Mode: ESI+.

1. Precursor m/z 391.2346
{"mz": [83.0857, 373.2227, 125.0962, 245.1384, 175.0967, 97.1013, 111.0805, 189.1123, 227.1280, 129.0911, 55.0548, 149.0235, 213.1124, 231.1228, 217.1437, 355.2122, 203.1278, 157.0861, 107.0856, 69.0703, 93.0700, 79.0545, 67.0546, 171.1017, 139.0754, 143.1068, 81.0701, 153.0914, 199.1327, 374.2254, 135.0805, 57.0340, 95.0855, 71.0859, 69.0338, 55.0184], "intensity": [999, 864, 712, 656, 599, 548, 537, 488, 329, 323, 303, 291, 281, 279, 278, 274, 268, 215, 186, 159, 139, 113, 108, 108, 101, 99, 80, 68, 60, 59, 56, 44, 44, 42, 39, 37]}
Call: Best ion formula, uncertain: C19H35O8+. Observed at 3.6 min.
Assigned peaks: 55.0548 = C4H7+; 57.0340 = C3H5O+; 67.0546 = C5H7+; 69.0703 = C5H9+; 71.0859 = C5H11+; 79.0545 = C6H7+; 81.0701 = C6H9+; 83.0857 = C6H11+; 93.0700 = C7H9+; 95.0855 = C7H11+; 97.1013 = C7H13+; 107.0856 = C8H11+; 111.0805 = C7H11O+; 129.0911 = C7H13O2+; 139.0754 = C8H11O2+; 143.1068 = C8H15O2+; 149.0235 = C8H5O3+; 153.0914 = C9H13O2+; 157.0861 = C8H13O3+; 171.1017 = C9H15O3+; 175.0967 = C8H15O4+; 189.1123 = C9H17O4+; 199.1327 = C11H19O3+; 203.1278 = C10H19O4+; 213.1124 = C11H17O4+; 217.1437 = C11H21O4+; 227.1280 = C12H19O4+; 231.1228 = C11H19O5+; 245.1384 = C12H21O5+; 355.2122 = C19H31O6+ (2 H2O lost); 373.2227 = C19H33O7+ (H2O lost)

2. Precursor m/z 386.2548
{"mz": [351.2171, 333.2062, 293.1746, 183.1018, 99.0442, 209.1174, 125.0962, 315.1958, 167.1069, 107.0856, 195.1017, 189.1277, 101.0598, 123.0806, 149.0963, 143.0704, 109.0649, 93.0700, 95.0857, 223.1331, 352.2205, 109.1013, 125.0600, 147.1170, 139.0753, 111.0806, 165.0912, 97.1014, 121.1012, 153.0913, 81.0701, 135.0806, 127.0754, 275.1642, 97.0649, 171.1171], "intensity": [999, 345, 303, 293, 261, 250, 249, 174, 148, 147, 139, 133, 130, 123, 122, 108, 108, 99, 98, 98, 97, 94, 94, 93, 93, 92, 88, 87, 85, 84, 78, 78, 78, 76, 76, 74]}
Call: Best ion formula, uncertain: C20H36NO6+. Observed at 3.6 min.
Assigned peaks: 81.0701 = C6H9+; 93.0700 = C7H9+; 95.0857 = C7H11+; 97.0649 = C6H9O+; 97.1014 = C7H13+; 99.0442 = C5H7O2+; 101.0598 = C5H9O2+; 107.0856 = C8H11+; 109.0649 = C7H9O+; 109.1013 = C8H13+; 111.0806 = C7H11O+; 125.0600 = C7H9O2+; 127.0754 = C7H11O2+; 139.0753 = C8H11O2+; 143.0704 = C7H11O3+; 147.1170 = C11H15+; 149.0963 = C10H13O+; 153.0913 = C9H13O2+; 165.0912 = C10H13O2+; 167.1069 = C10H15O2+; 171.1171 = C13H15+; 183.1018 = C10H15O3+; 189.1277 = C13H17O+; 195.1017 = C11H15O3+; 209.1174 = C12H17O3+; 223.1331 = C13H19O3+; 275.1642 = C17H23O3+; 293.1746 = C17H25O4+ (C3H11NO2 lost); 315.1958 = C20H27O3+ (H9NO3 lost); 333.2062 = C20H29O4+ (2 H2O + NH3 lost); 351.2171 = C20H31O5+ (H2O + NH3 lost)

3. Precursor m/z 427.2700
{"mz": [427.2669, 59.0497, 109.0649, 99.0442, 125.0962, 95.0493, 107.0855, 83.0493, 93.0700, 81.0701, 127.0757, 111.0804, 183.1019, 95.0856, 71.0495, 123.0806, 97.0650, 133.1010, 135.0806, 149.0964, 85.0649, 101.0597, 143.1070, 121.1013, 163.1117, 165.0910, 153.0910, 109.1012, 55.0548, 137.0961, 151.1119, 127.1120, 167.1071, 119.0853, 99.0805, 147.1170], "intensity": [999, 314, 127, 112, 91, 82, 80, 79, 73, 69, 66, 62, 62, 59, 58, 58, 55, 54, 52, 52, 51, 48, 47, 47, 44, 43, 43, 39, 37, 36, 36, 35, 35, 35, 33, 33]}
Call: Tentative formulas, best first: C23H39O7+, score 0.62; C24H35N4O3+, score 0.15. Assuming C23H39O7+: fragment formulas: 183.1019 C10H15O3+, 167.1071 C10H15O2+, 165.0910 C10H13O2+, 163.1117 C11H15O+, 153.0910 C9H13O2+, 151.1119 C10H15O+, 149.0964 C10H13O+, 147.1170 C11H15+, 143.1070 C8H15O2+, 137.0961 C9H13O+, 127.1120 C8H15O+, 127.0757 C7H11O2+, 119.0853 C9H11+, 111.0804 C7H11O+, 109.1012 C8H13+, 109.0649 C7H9O+, 107.0855 C8H11+, 101.0597 C5H9O2+, 99.0805 C6H11O+, 99.0442 C5H7O2+, 97.0650 C6H9O+, 95.0856 C7H11+, 95.0493 C6H7O+, 93.0700 C7H9+, 85.0649 C5H9O+, 83.0493 C5H7O+, 81.0701 C6H9+, 71.0495 C4H7O+, 59.0497 C3H7O+, 55.0548 C4H7+. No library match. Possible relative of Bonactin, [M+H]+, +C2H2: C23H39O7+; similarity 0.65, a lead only. Observed at 3.6 min.

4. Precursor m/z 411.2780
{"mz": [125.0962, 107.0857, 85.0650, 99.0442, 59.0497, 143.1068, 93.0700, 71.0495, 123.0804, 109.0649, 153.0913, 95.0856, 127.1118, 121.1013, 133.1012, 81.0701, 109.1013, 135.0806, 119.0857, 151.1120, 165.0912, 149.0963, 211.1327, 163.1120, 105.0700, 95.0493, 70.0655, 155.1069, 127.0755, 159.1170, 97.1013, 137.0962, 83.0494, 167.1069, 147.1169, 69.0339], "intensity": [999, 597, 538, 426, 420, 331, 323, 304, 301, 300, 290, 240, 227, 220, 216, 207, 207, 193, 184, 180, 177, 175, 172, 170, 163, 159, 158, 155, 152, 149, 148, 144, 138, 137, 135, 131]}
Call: Small ions: 163.1120 C11H15O+, 159.1170 C12H15+, 155.1069 C9H15O2+, 151.1120 C10H15O+, 149.0963 C10H13O+, 147.1169 C11H15+, 127.0755 C7H11O2+, 119.0857 C9H11+, 109.1013 C8H13+, 109.0649 C7H9O+, 107.0857 C8H11+, 105.0700 C8H9+, 99.0442 C5H7O2+, 97.1013 C7H13+, 95.0856 C7H11+, 95.0493 C6H7O+, 93.0700 C7H9+, 85.0650 C5H9O+, 83.0494 C5H7O+, 81.0701 C6H9+, 71.0495 C4H7O+, 70.0655 C4H8N+, 69.0339 C4H5O+, 59.0497 C3H7O+. No formula scored well. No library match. Observed at 3.6 min.

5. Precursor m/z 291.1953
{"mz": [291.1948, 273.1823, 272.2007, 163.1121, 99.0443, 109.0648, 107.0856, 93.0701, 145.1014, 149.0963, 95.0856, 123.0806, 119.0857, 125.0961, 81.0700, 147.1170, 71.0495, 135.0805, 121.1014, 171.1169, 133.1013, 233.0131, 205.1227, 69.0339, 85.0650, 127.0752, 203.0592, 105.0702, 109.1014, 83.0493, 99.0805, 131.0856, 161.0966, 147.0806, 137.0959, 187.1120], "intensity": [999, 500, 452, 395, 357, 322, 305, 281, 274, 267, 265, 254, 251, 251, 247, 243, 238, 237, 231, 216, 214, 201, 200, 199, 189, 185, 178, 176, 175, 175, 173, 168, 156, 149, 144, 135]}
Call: The ion is C18H27O3+. Observed at 3.6 min.
Assigned peaks: 69.0339 = C4H5O+; 71.0495 = C4H7O+; 81.0700 = C6H9+; 83.0493 = C5H7O+; 85.0650 = C5H9O+; 93.0701 = C7H9+; 95.0856 = C7H11+; 99.0443 = C5H7O2+; 99.0805 = C6H11O+; 105.0702 = C8H9+; 107.0856 = C8H11+; 109.0648 = C7H9O+; 109.1014 = C8H13+; 119.0857 = C9H11+; 127.0752 = C7H11O2+; 131.0856 = C10H11+; 137.0959 = C9H13O+; 145.1014 = C11H13+; 147.0806 = C10H11O+; 147.1170 = C11H15+; 149.0963 = C10H13O+; 161.0966 = C11H13O+; 163.1121 = C11H15O+; 171.1169 = C13H15+; 187.1120 = C13H15O+; 205.1227 = C13H17O2+ (C5H10O lost); 291.1948 = precursor

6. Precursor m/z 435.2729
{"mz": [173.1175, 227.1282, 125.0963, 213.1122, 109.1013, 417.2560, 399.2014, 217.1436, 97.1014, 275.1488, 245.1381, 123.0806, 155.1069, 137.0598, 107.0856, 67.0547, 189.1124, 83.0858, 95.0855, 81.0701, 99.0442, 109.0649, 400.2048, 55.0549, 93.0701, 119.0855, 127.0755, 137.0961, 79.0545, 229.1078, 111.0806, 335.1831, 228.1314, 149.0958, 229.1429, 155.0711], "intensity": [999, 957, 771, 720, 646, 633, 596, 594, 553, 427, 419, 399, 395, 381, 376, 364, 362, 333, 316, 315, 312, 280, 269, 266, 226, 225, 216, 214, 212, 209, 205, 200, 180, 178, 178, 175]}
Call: Small ions: 173.1175 C9H17O3+, 155.1069 C9H15O2+, 155.0711 C8H11O3+, 119.0855 C9H11+, 111.0806 C7H11O+, 109.1013 C8H13+, 109.0649 C7H9O+, 107.0856 C8H11+, 99.0442 C5H7O2+, 97.1014 C7H13+, 95.0855 C7H11+, 93.0701 C7H9+, 83.0858 C6H11+, 81.0701 C6H9+, 79.0545 C6H7+, 67.0547 C5H7+, 55.0549 C4H7+. No formula scored well. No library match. Observed at 3.5 min.

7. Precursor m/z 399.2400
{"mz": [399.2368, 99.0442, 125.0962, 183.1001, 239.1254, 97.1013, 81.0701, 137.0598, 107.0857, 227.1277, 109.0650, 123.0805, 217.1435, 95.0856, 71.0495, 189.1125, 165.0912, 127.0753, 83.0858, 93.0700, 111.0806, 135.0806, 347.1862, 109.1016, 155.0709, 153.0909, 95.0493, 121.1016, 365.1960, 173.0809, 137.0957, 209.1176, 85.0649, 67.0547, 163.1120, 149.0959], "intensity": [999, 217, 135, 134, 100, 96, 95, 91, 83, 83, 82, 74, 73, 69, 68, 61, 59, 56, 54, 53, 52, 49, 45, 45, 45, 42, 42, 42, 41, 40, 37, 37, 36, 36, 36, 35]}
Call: C21H35O7+; most likely C21H34O7 as [M+H]+. No structure assigned. Observed at 3.6 min.
Assigned peaks: 67.0547 = C5H7+; 71.0495 = C4H7O+; 81.0701 = C6H9+; 83.0858 = C6H11+; 85.0649 = C5H9O+; 93.0700 = C7H9+; 95.0493 = C6H7O+; 95.0856 = C7H11+; 97.1013 = C7H13+; 99.0442 = C5H7O2+; 107.0857 = C8H11+; 109.0650 = C7H9O+; 109.1016 = C8H13+; 111.0806 = C7H11O+; 127.0753 = C7H11O2+; 137.0598 = C8H9O2+; 137.0957 = C9H13O+; 149.0959 = C10H13O+; 153.0909 = C9H13O2+; 155.0709 = C8H11O3+; 163.1120 = C11H15O+; 165.0912 = C10H13O2+; 173.0809 = C8H13O4+; 189.1125 = C9H17O4+; 209.1176 = C12H17O3+; 217.1435 = C11H21O4+; 227.1277 = C12H19O4+; 347.1862 = C20H27O5+ (CH8O2 lost); 365.1960 = C20H29O6+ (CH6O lost); 399.2368 = precursor

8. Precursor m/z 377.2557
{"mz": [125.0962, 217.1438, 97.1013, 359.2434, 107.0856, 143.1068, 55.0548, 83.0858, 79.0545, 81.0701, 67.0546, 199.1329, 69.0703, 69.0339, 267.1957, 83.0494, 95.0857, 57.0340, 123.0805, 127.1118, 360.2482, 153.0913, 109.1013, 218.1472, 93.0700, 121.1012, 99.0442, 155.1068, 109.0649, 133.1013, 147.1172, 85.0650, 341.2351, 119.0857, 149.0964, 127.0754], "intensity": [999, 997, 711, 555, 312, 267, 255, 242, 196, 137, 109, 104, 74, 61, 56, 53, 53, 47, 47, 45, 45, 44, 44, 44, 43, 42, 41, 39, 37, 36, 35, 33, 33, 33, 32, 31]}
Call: Best ion formula, uncertain: C19H37O7+. Observed at 3.6 min.
Assigned peaks: 55.0548 = C4H7+; 57.0340 = C3H5O+; 67.0546 = C5H7+; 69.0339 = C4H5O+; 69.0703 = C5H9+; 79.0545 = C6H7+; 81.0701 = C6H9+; 83.0494 = C5H7O+; 83.0858 = C6H11+; 93.0700 = C7H9+; 95.0857 = C7H11+; 97.1013 = C7H13+; 99.0442 = C5H7O2+; 107.0856 = C8H11+; 109.1013 = C8H13+; 127.1118 = C8H15O+; 143.1068 = C8H15O2+; 153.0913 = C9H13O2+; 199.1329 = C11H19O3+; 217.1438 = C11H21O4+; 267.1957 = C16H27O3+; 359.2434 = C19H35O6+ (H2O lost)

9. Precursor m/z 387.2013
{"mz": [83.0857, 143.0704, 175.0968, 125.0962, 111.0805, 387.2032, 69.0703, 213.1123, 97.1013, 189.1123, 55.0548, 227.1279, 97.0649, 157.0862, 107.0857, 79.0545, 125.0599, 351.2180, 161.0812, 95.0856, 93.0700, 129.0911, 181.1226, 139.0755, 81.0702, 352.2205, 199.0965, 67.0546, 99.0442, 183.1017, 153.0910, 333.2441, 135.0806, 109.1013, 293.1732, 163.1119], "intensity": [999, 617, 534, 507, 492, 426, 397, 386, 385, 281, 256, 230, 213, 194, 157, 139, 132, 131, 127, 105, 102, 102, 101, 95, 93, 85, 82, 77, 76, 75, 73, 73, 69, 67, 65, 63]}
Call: C19H31O8+; most likely C19H30O8 as [M+H]+. No structure assigned. Observed at 3.5 min.
Assigned peaks: 55.0548 = C4H7+; 67.0546 = C5H7+; 69.0703 = C5H9+; 79.0545 = C6H7+; 81.0702 = C6H9+; 83.0857 = C6H11+; 93.0700 = C7H9+; 95.0856 = C7H11+; 97.0649 = C6H9O+; 97.1013 = C7H13+; 99.0442 = C5H7O2+; 107.0857 = C8H11+; 109.1013 = C8H13+; 111.0805 = C7H11O+; 125.0599 = C7H9O2+; 129.0911 = C7H13O2+; 139.0755 = C8H11O2+; 143.0704 = C7H11O3+; 153.0910 = C9H13O2+; 157.0862 = C8H13O3+; 161.0812 = C7H13O4+; 163.1119 = C11H15O+; 175.0968 = C8H15O4+; 181.1226 = C11H17O2+; 183.1017 = C10H15O3+; 189.1123 = C9H17O4+; 199.0965 = C10H15O4+; 213.1123 = C11H17O4+; 227.1279 = C12H19O4+; 387.2032 = precursor

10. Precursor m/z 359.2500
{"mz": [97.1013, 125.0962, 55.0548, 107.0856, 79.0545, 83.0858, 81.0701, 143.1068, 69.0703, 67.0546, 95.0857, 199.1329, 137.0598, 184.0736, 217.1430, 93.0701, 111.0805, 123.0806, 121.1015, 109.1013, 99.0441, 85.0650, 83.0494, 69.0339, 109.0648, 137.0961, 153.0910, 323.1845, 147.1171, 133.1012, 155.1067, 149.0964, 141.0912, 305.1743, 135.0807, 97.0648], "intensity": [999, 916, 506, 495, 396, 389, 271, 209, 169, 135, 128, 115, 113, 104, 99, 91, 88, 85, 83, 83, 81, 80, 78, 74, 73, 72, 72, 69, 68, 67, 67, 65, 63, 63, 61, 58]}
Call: Small ions: 149.0964 C10H13O+, 147.1171 C11H15+, 143.1068 C8H15O2+, 141.0912 C8H13O2+, 109.1013 C8H13+, 107.0856 C8H11+, 97.1013 C7H13+, 95.0857 C7H11+, 93.0701 C7H9+, 85.0650 C5H9O+, 83.0858 C6H11+, 83.0494 C5H7O+, 81.0701 C6H9+, 79.0545 C6H7+, 69.0703 C5H9+, 69.0339 C4H5O+, 67.0546 C5H7+, 55.0548 C4H7+. No formula scored well. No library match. Observed at 3.6 min.

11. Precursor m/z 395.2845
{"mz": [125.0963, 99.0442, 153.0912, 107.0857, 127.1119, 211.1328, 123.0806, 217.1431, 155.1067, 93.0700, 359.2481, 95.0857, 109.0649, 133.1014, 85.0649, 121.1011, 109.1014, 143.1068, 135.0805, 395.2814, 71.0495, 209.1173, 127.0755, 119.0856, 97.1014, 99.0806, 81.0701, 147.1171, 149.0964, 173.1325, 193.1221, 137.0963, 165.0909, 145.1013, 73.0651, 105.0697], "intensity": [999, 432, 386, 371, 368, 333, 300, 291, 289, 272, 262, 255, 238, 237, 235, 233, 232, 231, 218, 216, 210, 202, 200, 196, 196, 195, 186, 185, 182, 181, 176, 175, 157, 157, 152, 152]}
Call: Small ions: 173.1325 C13H17+, 149.0964 C10H13O+, 147.1171 C11H15+, 145.1013 C11H13+, 137.0963 C9H13O+, 127.1119 C8H15O+, 119.0856 C9H11+, 109.1014 C8H13+, 109.0649 C7H9O+, 107.0857 C8H11+, 105.0697 C8H9+, 99.0806 C6H11O+, 99.0442 C5H7O2+, 97.1014 C7H13+, 95.0857 C7H11+, 93.0700 C7H9+, 85.0649 C5H9O+, 81.0701 C6H9+, 73.0651 C4H9O+, 71.0495 C4H7O+. No formula scored well. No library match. Observed at 3.6 min.

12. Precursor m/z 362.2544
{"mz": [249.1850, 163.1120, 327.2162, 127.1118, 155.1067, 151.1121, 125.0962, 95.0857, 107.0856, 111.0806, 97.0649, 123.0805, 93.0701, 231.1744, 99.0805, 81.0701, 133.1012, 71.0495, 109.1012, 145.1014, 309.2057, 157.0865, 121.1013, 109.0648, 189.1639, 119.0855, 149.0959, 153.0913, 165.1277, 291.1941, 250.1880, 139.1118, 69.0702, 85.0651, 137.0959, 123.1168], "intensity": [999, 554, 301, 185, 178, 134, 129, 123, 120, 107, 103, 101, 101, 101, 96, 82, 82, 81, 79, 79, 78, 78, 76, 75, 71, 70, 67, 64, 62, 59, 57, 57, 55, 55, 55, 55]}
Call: C18H36NO6+; most likely C18H32O6 as [M+NH4]+. No structure assigned. Observed at 3.6 min.
Assigned peaks: 69.0702 = C5H9+; 71.0495 = C4H7O+; 81.0701 = C6H9+; 85.0651 = C5H9O+; 93.0701 = C7H9+; 95.0857 = C7H11+; 97.0649 = C6H9O+; 99.0805 = C6H11O+; 107.0856 = C8H11+; 109.0648 = C7H9O+; 109.1012 = C8H13+; 111.0806 = C7H11O+; 119.0855 = C9H11+; 123.1168 = C9H15+; 127.1118 = C8H15O+; 137.0959 = C9H13O+; 139.1118 = C9H15O+; 145.1014 = C11H13+; 149.0959 = C10H13O+; 151.1121 = C10H15O+; 153.0913 = C9H13O2+; 155.1067 = C9H15O2+; 157.0865 = C8H13O3+; 163.1120 = C11H15O+; 165.1277 = C11H17O+; 189.1639 = C14H21+; 231.1744 = C16H23O+; 249.1850 = C16H25O2+; 309.2057 = C18H29O4+ (2 H2O + NH3 lost); 327.2162 = C18H31O5+ (H2O + NH3 lost)

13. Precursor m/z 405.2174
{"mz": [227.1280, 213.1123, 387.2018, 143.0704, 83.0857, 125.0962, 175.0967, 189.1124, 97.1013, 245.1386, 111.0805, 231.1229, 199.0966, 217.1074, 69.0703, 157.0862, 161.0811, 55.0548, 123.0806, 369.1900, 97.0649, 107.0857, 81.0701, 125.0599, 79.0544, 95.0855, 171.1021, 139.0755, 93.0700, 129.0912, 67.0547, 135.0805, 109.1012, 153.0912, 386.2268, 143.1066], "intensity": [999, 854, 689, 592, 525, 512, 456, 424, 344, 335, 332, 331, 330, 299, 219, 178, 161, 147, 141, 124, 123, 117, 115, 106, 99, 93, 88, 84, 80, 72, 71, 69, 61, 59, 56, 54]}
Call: Small ions: 171.1021 C9H15O3+, 157.0862 C8H13O3+, 129.0912 C7H13O2+, 125.0599 C7H9O2+, 109.1012 C8H13+, 107.0857 C8H11+, 97.1013 C7H13+, 97.0649 C6H9O+, 95.0855 C7H11+, 93.0700 C7H9+, 83.0857 C6H11+, 81.0701 C6H9+, 79.0544 C6H7+, 69.0703 C5H9+, 67.0547 C5H7+, 55.0548 C4H7+. No formula scored well. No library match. Observed at 3.5 min.

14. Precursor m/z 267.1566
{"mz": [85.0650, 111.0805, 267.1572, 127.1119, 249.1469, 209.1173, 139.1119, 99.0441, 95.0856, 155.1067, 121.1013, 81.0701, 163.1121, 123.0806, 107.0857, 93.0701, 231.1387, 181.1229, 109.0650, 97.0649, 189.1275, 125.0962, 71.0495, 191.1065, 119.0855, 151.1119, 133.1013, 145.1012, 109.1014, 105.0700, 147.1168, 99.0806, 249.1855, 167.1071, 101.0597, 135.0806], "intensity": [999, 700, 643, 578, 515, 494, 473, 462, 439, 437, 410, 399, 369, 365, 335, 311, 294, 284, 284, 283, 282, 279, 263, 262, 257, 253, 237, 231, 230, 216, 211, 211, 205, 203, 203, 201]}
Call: Best ion formula, uncertain: C13H24NaO4+. This spectrum alone may not be enough to confirm it. Observed at 3.5 min.
Assigned peaks: 71.0495 = C4H7O+; 81.0701 = C6H9+; 85.0650 = C5H9O+; 93.0701 = C7H9+; 95.0856 = C7H11+; 97.0649 = C6H9O+; 99.0441 = C5H7O2+; 99.0806 = C6H11O+; 101.0597 = C5H9O2+; 105.0700 = C8H9+; 107.0857 = C8H11+; 109.0650 = C7H9O+; 109.1014 = C8H13+; 111.0805 = C7H11O+; 119.0855 = C9H11+; 127.1119 = C8H15O+; 139.1119 = C9H15O+; 145.1012 = C11H13+; 147.1168 = C11H15+; 151.1119 = C10H15O+; 155.1067 = C9H15O2+; 163.1121 = C11H15O+; 167.1071 = C10H15O2+; 181.1229 = C11H17O2+ (C2H7NaO2 lost); 189.1275 = C13H17O+ (H7NaO3 lost); 249.1469 = C13H22NaO3+ (H2O lost); 267.1572 = precursor
Possible structures for C13H24O4 [M+Na]+ (probability): 0.26 Brassylic acid, O=C(O)CCCCCCCCCCCC(=O)O; 0.04 CC(C)C(O)C1(C)CCC(C(=O)O)C(C)(C)O1; 0.70 none of these

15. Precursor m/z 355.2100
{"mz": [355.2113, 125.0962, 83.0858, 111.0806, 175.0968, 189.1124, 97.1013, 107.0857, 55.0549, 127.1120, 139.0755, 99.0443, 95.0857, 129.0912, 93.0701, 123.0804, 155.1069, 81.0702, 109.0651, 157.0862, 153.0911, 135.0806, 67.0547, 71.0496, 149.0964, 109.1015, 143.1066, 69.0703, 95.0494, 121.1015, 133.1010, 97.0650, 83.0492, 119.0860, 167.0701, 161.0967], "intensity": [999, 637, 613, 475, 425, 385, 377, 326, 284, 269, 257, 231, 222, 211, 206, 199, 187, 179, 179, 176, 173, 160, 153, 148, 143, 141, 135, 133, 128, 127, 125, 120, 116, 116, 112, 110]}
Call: Best ion formula, uncertain: C19H31O6+. Observed at 3.6 min.
Assigned peaks: 55.0549 = C4H7+; 67.0547 = C5H7+; 69.0703 = C5H9+; 71.0496 = C4H7O+; 81.0702 = C6H9+; 83.0492 = C5H7O+; 83.0858 = C6H11+; 93.0701 = C7H9+; 95.0494 = C6H7O+; 95.0857 = C7H11+; 97.0650 = C6H9O+; 97.1013 = C7H13+; 99.0443 = C5H7O2+; 107.0857 = C8H11+; 109.0651 = C7H9O+; 109.1015 = C8H13+; 111.0806 = C7H11O+; 119.0860 = C9H11+; 127.1120 = C8H15O+; 129.0912 = C7H13O2+; 139.0755 = C8H11O2+; 143.1066 = C8H15O2+; 149.0964 = C10H13O+; 153.0911 = C9H13O2+; 155.1069 = C9H15O2+; 157.0862 = C8H13O3+; 161.0967 = C11H13O+; 167.0701 = C9H11O3+; 175.0968 = C8H15O4+; 189.1124 = C9H17O4+; 355.2113 = precursor

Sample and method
Organism or sample type: Homo sapiens
Acquired on: Q Exactive
This injection: method: C18 positive ESI, Q Exactive; clinical group: healthy; material: anal region; extract: ethanol-water (9:1)
Data set: Amerindians UrbanizationGradient
